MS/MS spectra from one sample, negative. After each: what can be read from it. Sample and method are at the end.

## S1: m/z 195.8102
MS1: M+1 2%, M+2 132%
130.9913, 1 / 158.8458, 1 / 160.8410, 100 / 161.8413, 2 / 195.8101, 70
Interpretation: Likely inorganic or metal-containing ion. (p = 0.80). Eluted at 5 s. CE 35.

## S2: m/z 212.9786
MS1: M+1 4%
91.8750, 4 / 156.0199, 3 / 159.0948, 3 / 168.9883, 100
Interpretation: Likely PFBA, O=C(O)C(F)(F)C(F)(F)C(F)(F)F (C4HF7O2, [M-H]-). Eluted at 24 s. CE 35.

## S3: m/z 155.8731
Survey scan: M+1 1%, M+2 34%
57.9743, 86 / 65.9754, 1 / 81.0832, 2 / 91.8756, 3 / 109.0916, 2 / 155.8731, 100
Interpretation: Likely inorganic or metal-containing ion. (p = 0.65). Eluted at 54 s. CE 35.

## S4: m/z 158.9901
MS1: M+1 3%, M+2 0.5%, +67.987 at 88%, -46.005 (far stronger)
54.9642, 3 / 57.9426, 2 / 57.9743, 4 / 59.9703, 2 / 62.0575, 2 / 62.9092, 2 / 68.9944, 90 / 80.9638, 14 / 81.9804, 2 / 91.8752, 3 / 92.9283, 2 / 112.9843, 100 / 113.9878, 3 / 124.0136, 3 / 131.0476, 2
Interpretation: Likely inorganic or metal-containing ion. (p = 0.80). Eluted at 65 s. CE 35.

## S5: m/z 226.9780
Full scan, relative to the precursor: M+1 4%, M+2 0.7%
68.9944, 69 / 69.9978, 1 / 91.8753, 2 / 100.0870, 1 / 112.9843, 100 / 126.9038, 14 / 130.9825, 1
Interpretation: The ion at 112.9843 would be the monomer if this is a proton-bound dimer. Ranked ion formulas (unconfirmed): C5H8O6PS- 0.28. Eluted at 65 s. CE 35.

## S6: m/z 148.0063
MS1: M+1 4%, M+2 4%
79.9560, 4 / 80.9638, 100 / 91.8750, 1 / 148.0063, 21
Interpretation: Best ion formula, uncertain: C4H6NO3S-. A better scan would help confirm this. Eluted at 69 s. CE 35.

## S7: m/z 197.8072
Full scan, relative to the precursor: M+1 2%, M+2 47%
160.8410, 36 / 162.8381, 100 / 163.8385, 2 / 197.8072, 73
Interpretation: Likely inorganic or metal-containing ion. A better scan would help confirm this. (p = 0.78). Eluted at 72 s. CE 35.

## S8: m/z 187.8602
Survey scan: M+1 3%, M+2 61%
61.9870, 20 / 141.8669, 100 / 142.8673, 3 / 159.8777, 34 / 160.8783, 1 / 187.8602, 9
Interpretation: Likely inorganic or metal-containing ion. (p = 0.80). Eluted at 79 s. CE 35.

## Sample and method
MS platform: Thermo Q Exactive Orbitrap
Sample metadata: run type: pooled QC; chromatography: HILIC; Thermo Accucore Amide HILIC (150 x 2.1mm, 2.6um); material: Eye tissue
Study: Metabolomic analysis of Axon Regeneration in Xenopus laevis Retina
